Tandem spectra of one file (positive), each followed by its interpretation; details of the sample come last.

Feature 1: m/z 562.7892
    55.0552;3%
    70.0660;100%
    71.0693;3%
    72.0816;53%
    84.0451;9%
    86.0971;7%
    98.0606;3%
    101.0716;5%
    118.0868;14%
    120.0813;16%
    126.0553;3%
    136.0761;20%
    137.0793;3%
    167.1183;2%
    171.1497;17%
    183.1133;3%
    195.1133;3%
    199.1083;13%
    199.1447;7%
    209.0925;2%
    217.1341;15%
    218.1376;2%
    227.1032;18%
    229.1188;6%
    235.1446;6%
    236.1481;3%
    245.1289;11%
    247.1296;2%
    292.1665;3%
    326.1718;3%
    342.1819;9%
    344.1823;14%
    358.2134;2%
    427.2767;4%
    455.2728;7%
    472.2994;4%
Fragments with one fitting formula: 171.1497 C9H19N2O+, 136.0761 C8H10NO+, 120.0813 C8H10N+, 118.0868 C5H12NO2+, 86.0971 C5H12N+, 84.0451 C4H6NO+. Possible markers: 136.0761 (tyrosine immonium), 120.0813 (phenylalanine immonium). Elutes at 609 s.

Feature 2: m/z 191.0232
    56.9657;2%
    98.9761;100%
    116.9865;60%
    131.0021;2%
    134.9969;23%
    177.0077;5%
Reads as calcium adduct ion (CaC5H11O5+). (p = 0.88). Elutes at 610 s.

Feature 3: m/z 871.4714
    70.0660;100% C4H8N+
    72.0816;7% C4H10N+
    86.0971;3%
    115.0870;6% C5H11N2O+
    120.0813;8% C8H10N+
    127.0871;7% C6H11N2O+
    136.0761;19% C8H10NO+
    155.0818;64% C7H11N2O2+
    169.1339;4% C9H17N2O+
    183.1497;63% C10H19N2O+
    211.1447;7% C11H19N2O2+
    215.1395;4% C10H19N2O3+
    217.1341;49% C13H17N2O+
    233.1286;3%
    235.1446;20% C13H19N2O2+
    240.1711;14% C12H22N3O2+
    245.1291;25% C14H17N2O2+
    252.1348;31% C12H18N3O3+
    261.1243;5% C14H17N2O3+
    263.1397;19% C14H19N2O3+
    269.1616;6% C12H21N4O3+
    337.2240;71%
    344.1809;3%
    360.1927;10% C19H26N3O4+
    365.2190;53%
    399.2036;7%
    436.2929;5%
    464.2879;11%
    484.2930;3%
    512.2889;3%
    581.3466;9%
    599.3571;4% C31H47N6O6+
    609.3409;24% C32H45N6O6+
    627.3523;9% C32H47N6O7+
    843.4797;5% C45H63N8O8+ (CO lost)
    871.4740;13% precursor
Tentative composition C46H63N8O9+. This ion alone may not settle the call. (p = 0.50). Elutes at 610 s.

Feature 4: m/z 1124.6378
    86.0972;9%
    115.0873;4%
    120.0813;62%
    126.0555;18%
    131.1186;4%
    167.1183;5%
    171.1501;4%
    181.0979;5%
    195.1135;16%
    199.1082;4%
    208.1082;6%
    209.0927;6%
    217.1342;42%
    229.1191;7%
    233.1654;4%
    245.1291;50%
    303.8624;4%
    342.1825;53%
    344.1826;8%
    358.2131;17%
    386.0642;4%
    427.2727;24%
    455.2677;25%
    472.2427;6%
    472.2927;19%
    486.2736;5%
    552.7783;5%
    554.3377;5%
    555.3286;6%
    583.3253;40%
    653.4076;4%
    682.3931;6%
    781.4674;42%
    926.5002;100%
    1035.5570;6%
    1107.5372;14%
Fragments with one fitting formula: 167.1183 C9H15N2O+, 126.0555 C6H8NO2+, 120.0813 C8H10N+, 86.0972 C5H12N+. Possible markers: 120.0813 (phenylalanine immonium). Elutes at 611 s.

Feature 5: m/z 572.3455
    70.0660;100% C4H8N+
    72.0816;18% C4H10N+
    86.0971;12% C5H12N+
    98.0607;9% C5H8NO+
    116.0712;3%
    120.0814;13% C8H10N+
    126.0555;7% C6H8NO2+
    127.0872;3%
    136.0760;5% C8H10NO+
    155.0821;3%
    167.1181;3%
    169.1341;25% C9H17N2O+
    195.1134;3%
    197.1291;21% C10H17N2O2+
    217.1341;15% C13H17N2O+
    230.1142;3%
    245.1291;12% C14H17N2O2+
    263.1401;3%
    279.1707;10% C15H23N2O3+
    360.1929;3%
    376.2240;10% C20H30N3O4+
    473.2770;30% C25H37N4O5+ (C5H9NO lost)
    564.2632;3%
    572.3456;9% precursor
Tentatively CC(C)CC(NC(=O)C(Cc1ccccc1)NC(=O)C1CCCN1C(=O)C1CCCN1C(=O)C(N)C(C)C)C(=O)O or a related isomer (C30H45N5O6, [M+H]+). Class: Polypeptides. (p = 0.50). Elutes at 611 s.
Chance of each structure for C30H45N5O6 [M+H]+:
  CC(C)CC(NC(=O)C(Cc1ccccc1)NC(=O)C1CCCN1C(=O)C1CCCN1C(=O)C(N)C(C)C)C(=O)O 0.50
  none of these 0.50

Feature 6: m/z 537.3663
    60.9493;2%
    70.0660;100% C4H8N+
    72.0818;5% C4H10N+
    74.0262;2%
    82.0849;3%
    84.0453;4%
    84.0815;3%
    86.0972;20% C5H12N+
    110.0716;4%
    116.0710;3%
    121.9123;3%
    125.0678;3%
    136.0761;5% C8H10NO+
    158.8759;3%
    168.1388;12% C10H18NO+
    169.1339;3%
    191.1163;3%
    196.1339;24% C11H18NO2+
    217.1342;3%
    229.1553;64% C11H21N2O3+
    234.7989;2%
    322.2112;3%
    464.1176;3%
C28H49N4O6+; most likely C28H48N4O6 as [M+H]+. No structure assigned. (p = 0.87). Elutes at 611 s.

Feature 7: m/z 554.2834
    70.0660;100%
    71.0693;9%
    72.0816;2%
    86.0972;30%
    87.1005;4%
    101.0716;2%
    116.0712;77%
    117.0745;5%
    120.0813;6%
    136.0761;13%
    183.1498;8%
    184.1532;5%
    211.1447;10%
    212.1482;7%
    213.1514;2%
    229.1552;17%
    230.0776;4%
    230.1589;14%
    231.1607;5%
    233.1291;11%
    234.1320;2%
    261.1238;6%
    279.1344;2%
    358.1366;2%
Fragments with one fitting formula: 136.0761 C8H10NO+, 120.0813 C8H10N+, 116.0712 C5H10NO2+, 86.0972 C5H12N+. Elutes at 612 s.

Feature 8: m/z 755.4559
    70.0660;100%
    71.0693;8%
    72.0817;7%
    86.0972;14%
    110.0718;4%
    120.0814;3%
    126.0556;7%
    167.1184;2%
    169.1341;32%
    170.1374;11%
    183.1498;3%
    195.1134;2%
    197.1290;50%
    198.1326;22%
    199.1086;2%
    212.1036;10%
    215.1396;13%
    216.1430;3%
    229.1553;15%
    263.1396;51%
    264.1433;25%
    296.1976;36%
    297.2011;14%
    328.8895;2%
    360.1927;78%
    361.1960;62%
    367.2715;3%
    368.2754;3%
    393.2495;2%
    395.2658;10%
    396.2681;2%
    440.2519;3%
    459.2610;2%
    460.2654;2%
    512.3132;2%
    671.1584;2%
Fragments with one fitting formula: 169.1341 C9H17N2O+, 126.0556 C6H8NO2+, 86.0972 C5H12N+. Elutes at 612 s.

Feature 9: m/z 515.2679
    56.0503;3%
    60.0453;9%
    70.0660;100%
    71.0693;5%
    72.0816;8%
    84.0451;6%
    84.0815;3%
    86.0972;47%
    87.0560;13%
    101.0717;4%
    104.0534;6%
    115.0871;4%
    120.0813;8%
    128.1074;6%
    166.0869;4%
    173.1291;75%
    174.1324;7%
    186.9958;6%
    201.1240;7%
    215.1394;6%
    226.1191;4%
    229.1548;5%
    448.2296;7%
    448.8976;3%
Fragments with one fitting formula: 173.1291 C8H17N2O2+, 128.1074 C7H14NO+, 120.0813 C8H10N+, 87.0560 C3H7N2O+, 86.0972 C5H12N+, 84.0451 C4H6NO+. Possible markers: 86.0972 (leucine or isoleucine immonium). Elutes at 612 s.

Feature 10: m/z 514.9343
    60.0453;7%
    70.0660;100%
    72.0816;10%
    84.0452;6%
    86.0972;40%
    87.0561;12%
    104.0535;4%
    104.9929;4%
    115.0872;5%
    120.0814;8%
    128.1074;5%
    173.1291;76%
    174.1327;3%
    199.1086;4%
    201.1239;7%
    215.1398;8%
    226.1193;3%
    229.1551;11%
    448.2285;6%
Fragments with one fitting formula: 173.1291 C8H17N2O2+, 120.0814 C8H10N+, 115.0872 C5H11N2O+, 87.0561 C3H7N2O+, 86.0972 C5H12N+, 84.0452 C4H6NO+. Possible markers: 86.0972 (leucine or isoleucine immonium). Elutes at 613 s.

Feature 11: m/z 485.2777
    70.0660;62% C4H8N+
    71.0693;4%
    72.0816;7% C4H10N+
    84.0451;2%
    84.0815;17% C5H10N+
    86.0971;11% C5H12N+
    116.0714;2%
    120.0814;5% C8H10N+
    132.0812;70% C9H10N+
    136.0762;2%
    183.1500;2%
    201.1392;100% C13H17N2+
    229.1341;45% C14H17N2O+
    229.1551;5% C11H21N2O3+
    241.1552;24% C12H21N2O3+
    257.1291;65% C15H17N2O2+
    388.2245;4%
    485.2769;8% precursor
C26H37N4O5+; most likely C26H36N4O5 as [M+H]+. No structure assigned. Class: Carboxylic acids and derivatives. (p = 0.85). Elutes at 613 s.

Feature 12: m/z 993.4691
    70.0296;18% C3H4NO+
    70.0660;71% C4H8N+
    84.0451;14% C4H6NO+
    86.0972;30% C5H12N+
    101.0715;24% C4H9N2O+
    116.0711;19% C5H10NO2+
    120.0814;22% C8H10N+
    136.0761;26% C8H10NO+
    184.0725;16% C7H10N3O3+
    185.0562;12% C7H9N2O4+
    212.0672;13% C8H10N3O4+
    226.0829;16% C9H12N3O4+
    230.0777;62% C8H12N3O5+
    231.1138;12% C13H15N2O2+
    233.1292;100% C13H17N2O2+
    247.1044;30% C8H15N4O5+
    261.1241;86% C14H17N2O3+
    276.1350;18% C14H18N3O3+
    279.1346;22% C14H19N2O4+
    323.0996;17% C13H15N4O6+
    341.1097;15%
    343.1626;12% C14H23N4O6+
    358.1366;58%
    376.1877;73% C19H26N3O5+
    443.1566;16%
    460.1816;14%
    488.1801;17%
    489.2720;24%
    505.2052;53%
    573.2700;18%
    584.2361;25%
    590.2952;23%
    600.2793;17%
    601.2636;37%
    618.2906;89%
    878.4066;21% C42H56N9O12+
C47H65N10O14+; most likely C47H64N10O14 as [M+H]+. No structure assigned. (p = 0.73). Elutes at 613 s.

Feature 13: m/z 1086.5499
    86.0972;7% C5H12N+
    120.0814;41% C8H10N+
    138.1281;3%
    139.0869;10% C7H11N2O+
    157.0976;21% C7H13N2O2+
    167.0821;52% C8H11N2O2+
    183.1497;3%
    184.1087;11% C8H14N3O2+
    185.0927;27% C8H13N2O3+
    195.0773;10% C9H11N2O3+
    207.1133;20% C11H15N2O2+
    212.1037;46% C9H14N3O3+
    229.1553;100% C11H21N2O3+
    235.1085;16% C12H15N2O3+
    309.1438;12% C11H17N8O3+
    314.1500;12% C15H18N6O2+•
    332.1248;3%
    332.1611;6% C17H22N3O4+
    350.1350;3%
    401.1832;11%
    419.1950;7%
    437.1680;6%
    440.2516;63%
    452.1943;8%
    470.2041;14%
    488.2151;8%
    498.2011;9%
    516.2100;17%
    528.2870;3%
    534.2214;36%
    619.3097;8%
    629.2941;12%
    647.3057;32%
    813.3782;5%
    858.4019;10% C39H56N9O13+
    1086.5491;76% precursor
Tentative composition C50H76N11O16+. (p = 0.61). Elutes at 614 s.

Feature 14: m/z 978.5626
    70.0660;100% C4H8N+
    84.0452;4%
    86.0972;13% C5H12N+
    101.0719;3%
    107.0080;4%
    115.0872;23% C5H11N2O+
    126.0555;4% C6H8NO2+
    183.1498;6% C10H19N2O+
    198.1241;11% C9H16N3O2+
    211.1448;5% C11H19N2O2+
    226.0820;3%
    226.1192;60% C10H16N3O3+
    229.1552;49% C11H21N2O3+
    239.7250;3%
    243.1100;6% C9H15N4O4+
    272.2183;4%
    280.1319;3%
    295.1413;4%
    323.1357;6%
    326.2083;72% C16H28N3O4+
    339.2034;4%
    340.1624;47%
    408.2256;5%
    425.2515;4%
    453.2463;27%
    491.4662;3%
    523.2523;4%
    540.2830;3%
    625.3711;4%
    635.3528;13%
    636.3362;19%
    653.3641;38%
    727.7144;4%
    750.4086;4%
    778.4478;5% C36H60N9O10+
    840.4771;5%
C45H76N11O13+; most likely C45H75N11O13 as [M+H]+. No structure assigned. (p = 0.73). Elutes at 614 s.

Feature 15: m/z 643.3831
    70.0660;100% C4H8N+
    72.0816;3%
    86.0973;20% C5H12N+
    120.0814;12% C8H10N+
    127.0871;28% C6H11N2O+
    155.0819;34% C7H11N2O2+
    183.1498;63% C10H19N2O+
    211.1448;40% C11H19N2O2+
    217.1341;3%
    223.1441;3%
    229.1553;8% C11H21N2O3+
    230.1138;2%
    245.1297;7% C14H17N2O2+
    245.1867;6% C12H25N2O3+
    284.1407;12% C16H18N3O2+
    302.1507;3%
    342.2395;49% C17H32N3O4+
    371.2097;2%
    399.2041;8% C21H27N4O4+
    484.2938;3%
    489.3097;3%
    512.2889;9% C27H38N5O5+
    643.3843;4% precursor
Tentatively CCC(C)C(NC(=O)C1CCCN1C(=O)C(Cc1ccccc1)NC(=O)C1CCCN1C(=O)CN)C(=O)NC(CC(C)C)C(=O)O or a related isomer (C33H50N6O7, [M+H]+). Class: Polypeptides. (p = 0.51). Elutes at 615 s.
Chance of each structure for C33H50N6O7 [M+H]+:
  CCC(C)C(NC(=O)C(NC(=O)C1CCCN1C(=O)C(Cc1ccccc1)NC(=O)C1CCCN1C(=O)CN)C(C)CC)C(=O)O 0.20
  CCC(C)C(NC(=O)C1CCCN1C(=O)C(Cc1ccccc1)NC(=O)C1CCCN1C(=O)CN)C(=O)NC(CC(C)C)C(=O)O 0.08
  none of these 0.72

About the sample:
Species: Pseudomonas putida
MS platform: Q Exactive
Study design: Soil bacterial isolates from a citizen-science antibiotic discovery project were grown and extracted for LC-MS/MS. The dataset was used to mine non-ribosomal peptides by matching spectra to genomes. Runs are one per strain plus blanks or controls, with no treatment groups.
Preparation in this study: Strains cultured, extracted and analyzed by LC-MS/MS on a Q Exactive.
Sample: strain: PC2
Title: Tiny Earth JGI strains Batch 1
Keywords: Tiny Earth, JGI, Antibiotic Discovery
